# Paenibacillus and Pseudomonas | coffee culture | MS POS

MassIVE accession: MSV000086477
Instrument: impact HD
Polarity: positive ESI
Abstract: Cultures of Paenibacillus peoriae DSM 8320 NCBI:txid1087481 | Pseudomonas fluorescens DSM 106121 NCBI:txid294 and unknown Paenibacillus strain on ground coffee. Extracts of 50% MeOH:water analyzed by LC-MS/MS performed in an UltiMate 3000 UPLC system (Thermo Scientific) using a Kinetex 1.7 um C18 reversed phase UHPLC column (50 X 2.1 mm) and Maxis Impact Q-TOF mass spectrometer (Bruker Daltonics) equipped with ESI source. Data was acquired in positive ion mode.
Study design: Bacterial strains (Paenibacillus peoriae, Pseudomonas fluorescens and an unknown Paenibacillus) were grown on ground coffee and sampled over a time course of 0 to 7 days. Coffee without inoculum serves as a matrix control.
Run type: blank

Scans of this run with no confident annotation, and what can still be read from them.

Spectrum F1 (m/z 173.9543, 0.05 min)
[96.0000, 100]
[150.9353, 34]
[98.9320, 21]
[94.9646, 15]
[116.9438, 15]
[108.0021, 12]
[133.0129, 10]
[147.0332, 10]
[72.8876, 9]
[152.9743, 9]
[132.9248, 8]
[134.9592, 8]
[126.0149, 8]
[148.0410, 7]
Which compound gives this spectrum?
Reads as inorganic or metal-containing ion. This scan alone may not settle the call.

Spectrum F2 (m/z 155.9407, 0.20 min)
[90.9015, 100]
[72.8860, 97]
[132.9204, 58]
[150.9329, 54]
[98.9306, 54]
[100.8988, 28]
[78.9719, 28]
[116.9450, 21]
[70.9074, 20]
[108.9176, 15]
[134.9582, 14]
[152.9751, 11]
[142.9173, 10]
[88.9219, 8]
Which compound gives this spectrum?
Reads as inorganic or metal-containing ion.

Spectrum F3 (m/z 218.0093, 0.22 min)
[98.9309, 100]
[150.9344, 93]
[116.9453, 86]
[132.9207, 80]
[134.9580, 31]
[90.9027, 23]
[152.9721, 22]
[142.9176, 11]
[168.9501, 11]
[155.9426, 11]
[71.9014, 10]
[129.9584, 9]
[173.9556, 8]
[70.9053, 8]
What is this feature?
Reads as inorganic or metal-containing ion.

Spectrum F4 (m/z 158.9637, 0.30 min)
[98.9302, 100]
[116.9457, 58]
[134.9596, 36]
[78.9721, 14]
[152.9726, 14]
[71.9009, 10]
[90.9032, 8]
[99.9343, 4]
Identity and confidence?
Reads as inorganic or metal-containing ion.

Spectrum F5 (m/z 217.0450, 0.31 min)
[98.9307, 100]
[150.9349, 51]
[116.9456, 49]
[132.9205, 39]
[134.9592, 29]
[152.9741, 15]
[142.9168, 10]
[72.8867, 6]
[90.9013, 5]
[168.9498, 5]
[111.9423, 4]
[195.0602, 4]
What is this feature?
Reads as inorganic or metal-containing ion.

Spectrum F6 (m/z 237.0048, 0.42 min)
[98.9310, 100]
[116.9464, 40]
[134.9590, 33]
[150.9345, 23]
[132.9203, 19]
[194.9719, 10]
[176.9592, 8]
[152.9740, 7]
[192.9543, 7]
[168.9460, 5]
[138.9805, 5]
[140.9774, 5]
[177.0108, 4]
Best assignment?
Reads as inorganic or metal-containing ion.

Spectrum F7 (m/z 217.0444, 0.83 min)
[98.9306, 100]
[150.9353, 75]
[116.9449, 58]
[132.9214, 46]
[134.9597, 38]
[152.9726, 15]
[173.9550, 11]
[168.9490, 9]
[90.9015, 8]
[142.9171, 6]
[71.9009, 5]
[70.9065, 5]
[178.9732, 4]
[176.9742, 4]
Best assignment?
Reads as inorganic or metal-containing ion.

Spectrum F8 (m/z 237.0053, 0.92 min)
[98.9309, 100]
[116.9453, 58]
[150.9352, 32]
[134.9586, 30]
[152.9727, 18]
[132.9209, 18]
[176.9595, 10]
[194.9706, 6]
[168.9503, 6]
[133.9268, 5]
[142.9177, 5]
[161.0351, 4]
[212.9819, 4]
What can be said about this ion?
Reads as inorganic or metal-containing ion.

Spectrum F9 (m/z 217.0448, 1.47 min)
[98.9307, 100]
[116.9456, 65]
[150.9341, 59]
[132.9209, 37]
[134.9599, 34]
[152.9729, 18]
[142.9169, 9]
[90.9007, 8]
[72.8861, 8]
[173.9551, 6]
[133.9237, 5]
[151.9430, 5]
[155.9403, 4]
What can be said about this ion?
Reads as inorganic or metal-containing ion.

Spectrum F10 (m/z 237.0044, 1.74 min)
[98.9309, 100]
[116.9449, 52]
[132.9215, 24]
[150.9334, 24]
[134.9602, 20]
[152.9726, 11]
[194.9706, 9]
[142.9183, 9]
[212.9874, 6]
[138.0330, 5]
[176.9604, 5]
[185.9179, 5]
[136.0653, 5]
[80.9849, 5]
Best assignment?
Reads as inorganic or metal-containing ion.

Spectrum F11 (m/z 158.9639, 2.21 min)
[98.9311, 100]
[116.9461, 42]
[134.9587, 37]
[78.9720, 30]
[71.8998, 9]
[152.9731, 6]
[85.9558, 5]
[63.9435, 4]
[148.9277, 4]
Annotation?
Reads as inorganic or metal-containing ion.

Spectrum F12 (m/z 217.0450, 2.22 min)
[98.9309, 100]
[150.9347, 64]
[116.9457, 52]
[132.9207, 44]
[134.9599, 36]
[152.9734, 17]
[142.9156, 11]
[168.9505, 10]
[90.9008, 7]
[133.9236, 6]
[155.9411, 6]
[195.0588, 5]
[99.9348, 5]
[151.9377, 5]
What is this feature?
Reads as inorganic or metal-containing ion.

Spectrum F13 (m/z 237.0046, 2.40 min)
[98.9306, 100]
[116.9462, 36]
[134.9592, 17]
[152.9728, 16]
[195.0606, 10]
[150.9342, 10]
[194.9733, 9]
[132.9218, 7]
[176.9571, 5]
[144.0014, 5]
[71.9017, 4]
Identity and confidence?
Reads as inorganic or metal-containing ion.

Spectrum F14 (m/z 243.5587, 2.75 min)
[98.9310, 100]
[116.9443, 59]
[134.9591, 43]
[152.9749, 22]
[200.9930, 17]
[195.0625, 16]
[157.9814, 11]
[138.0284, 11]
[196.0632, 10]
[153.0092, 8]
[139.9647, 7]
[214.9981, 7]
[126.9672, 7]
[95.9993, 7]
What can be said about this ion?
Reads as inorganic or metal-containing ion.

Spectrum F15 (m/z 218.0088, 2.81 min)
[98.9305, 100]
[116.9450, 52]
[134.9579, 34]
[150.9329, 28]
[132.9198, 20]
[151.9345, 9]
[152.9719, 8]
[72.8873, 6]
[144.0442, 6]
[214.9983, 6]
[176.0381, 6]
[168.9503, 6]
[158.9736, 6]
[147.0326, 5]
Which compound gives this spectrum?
Reads as inorganic or metal-containing ion.

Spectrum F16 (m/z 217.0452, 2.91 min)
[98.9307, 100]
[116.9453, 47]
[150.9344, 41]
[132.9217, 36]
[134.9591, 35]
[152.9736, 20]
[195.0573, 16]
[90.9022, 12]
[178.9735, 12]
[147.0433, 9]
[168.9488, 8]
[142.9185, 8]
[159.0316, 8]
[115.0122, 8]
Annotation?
Reads as inorganic or metal-containing ion.

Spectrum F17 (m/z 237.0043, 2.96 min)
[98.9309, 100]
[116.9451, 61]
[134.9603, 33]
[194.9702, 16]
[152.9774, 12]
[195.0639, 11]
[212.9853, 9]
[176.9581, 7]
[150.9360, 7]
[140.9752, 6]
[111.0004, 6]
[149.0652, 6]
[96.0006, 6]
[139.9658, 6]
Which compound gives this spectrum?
Reads as inorganic or metal-containing ion.

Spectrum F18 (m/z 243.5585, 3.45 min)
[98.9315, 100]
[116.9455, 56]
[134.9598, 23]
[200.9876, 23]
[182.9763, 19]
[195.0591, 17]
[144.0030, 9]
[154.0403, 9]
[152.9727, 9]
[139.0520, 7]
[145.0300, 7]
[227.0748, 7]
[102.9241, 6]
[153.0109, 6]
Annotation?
Reads as inorganic or metal-containing ion.

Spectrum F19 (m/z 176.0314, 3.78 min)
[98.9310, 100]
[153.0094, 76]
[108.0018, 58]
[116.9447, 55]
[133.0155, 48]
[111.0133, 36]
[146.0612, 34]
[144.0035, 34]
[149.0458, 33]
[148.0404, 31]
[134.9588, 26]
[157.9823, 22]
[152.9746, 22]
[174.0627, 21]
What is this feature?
Precursor loses CH4O to 144.0035. Formula: undetermined. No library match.

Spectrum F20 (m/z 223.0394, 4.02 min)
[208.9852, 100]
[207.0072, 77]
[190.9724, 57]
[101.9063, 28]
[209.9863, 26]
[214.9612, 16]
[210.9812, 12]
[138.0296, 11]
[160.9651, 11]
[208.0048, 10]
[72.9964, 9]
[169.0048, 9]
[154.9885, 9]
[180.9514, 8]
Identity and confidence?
Reads as inorganic or metal-containing ion.

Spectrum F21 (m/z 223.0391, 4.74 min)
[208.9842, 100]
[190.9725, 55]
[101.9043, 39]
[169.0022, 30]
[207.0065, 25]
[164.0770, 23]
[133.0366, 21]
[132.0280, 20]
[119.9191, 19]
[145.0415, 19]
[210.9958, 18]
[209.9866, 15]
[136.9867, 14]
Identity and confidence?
Reads as inorganic or metal-containing ion.

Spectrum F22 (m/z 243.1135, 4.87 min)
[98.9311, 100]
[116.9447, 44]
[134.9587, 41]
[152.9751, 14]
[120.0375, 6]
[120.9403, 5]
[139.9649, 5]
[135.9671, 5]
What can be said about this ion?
Reads as inorganic or metal-containing ion.

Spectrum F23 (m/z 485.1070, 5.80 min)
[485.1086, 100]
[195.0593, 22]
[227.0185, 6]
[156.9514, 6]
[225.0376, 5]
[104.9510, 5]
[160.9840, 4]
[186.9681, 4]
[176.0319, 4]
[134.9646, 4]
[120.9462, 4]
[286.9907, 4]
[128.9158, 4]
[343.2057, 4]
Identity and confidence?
Reads as inorganic or metal-containing ion. This scan alone may not settle the call.

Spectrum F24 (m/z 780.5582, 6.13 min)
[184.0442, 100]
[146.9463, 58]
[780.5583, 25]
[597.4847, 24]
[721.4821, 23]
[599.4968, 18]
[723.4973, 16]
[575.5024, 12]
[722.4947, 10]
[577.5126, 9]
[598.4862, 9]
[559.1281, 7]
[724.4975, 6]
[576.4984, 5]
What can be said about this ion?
Ion formula probably C42H80NNaO8P+. Class: Glycerophospholipids.
Peak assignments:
780.5583 C42H80NNaO8P+ precursor
721.4821 C39H71NaO8P+
146.9463 CHNaO5P+

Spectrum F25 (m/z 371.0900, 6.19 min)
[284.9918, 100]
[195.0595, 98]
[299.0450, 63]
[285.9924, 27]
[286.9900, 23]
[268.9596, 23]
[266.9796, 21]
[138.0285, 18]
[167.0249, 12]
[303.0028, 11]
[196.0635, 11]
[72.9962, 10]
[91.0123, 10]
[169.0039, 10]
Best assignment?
Formula candidates: C19H19N2O2S2+ 0.26. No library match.

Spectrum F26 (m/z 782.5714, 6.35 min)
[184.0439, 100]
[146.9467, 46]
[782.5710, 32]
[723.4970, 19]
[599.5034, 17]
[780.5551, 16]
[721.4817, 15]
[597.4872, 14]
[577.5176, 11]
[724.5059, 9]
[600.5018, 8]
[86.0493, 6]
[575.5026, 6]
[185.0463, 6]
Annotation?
Ion formula probably C44H81NO8P+. This ion alone may not settle the call.
Peak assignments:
782.5710 C44H81NO8P+ precursor
723.4970 C41H72O8P+
600.5018 C38H66NO4+
599.5034 C39H67O4+
577.5176 C37H69O4+
575.5026 C37H67O4+
146.9467 C3O5P+

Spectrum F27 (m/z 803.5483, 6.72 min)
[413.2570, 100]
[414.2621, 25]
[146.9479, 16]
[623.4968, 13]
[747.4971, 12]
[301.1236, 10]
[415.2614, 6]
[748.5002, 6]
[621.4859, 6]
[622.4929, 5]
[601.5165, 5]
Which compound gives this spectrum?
Ion formula probably C48H76NaO8+.

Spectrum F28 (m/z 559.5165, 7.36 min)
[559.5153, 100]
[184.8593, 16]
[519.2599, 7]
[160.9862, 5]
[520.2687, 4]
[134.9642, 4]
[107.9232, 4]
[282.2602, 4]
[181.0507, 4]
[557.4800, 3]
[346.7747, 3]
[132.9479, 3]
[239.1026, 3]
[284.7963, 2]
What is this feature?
Reads as inorganic or metal-containing ion. This scan alone may not settle the call.

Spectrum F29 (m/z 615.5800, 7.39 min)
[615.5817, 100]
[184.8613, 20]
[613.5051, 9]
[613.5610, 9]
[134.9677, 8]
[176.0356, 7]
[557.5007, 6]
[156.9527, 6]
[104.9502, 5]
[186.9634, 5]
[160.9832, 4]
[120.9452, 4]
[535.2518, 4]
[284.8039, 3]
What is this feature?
Reads as inorganic or metal-containing ion. This scan alone may not settle the call.
